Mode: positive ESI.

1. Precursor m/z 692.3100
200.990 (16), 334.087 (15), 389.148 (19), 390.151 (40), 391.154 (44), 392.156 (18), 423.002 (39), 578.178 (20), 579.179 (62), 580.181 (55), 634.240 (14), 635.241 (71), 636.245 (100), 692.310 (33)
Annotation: Tentative formulas, best first: C38H46NO11+ (95% of fragment height). Neutral losses: C4H8 to 636.245. Eluted at 9.9 min.

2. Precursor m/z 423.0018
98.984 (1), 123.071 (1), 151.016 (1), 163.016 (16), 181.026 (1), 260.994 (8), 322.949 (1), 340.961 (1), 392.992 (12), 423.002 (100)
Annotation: Tentative formulas, best first: C17H13O9P2+ (95% of fragment height); C17H14Cl2NaO7+ (95% of fragment height). Neutral losses: CH2O to 392.992. Eluted at 9.9 min.

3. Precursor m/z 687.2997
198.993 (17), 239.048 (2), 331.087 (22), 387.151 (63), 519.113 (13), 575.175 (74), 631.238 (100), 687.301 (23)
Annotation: Tentative formulas, best first: C29H52O16P+ (100% of fragment height). Neutral losses: C4H8 to 631.238. Eluted at 10.0 min.

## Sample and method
Organism or sample type: Homo sapiens
MS platform: LTQ Velos ETD
Method: LC-MS/MS lipidomics, positive mode
Clinical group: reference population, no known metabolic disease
Material: cerebrospinal fluid
Data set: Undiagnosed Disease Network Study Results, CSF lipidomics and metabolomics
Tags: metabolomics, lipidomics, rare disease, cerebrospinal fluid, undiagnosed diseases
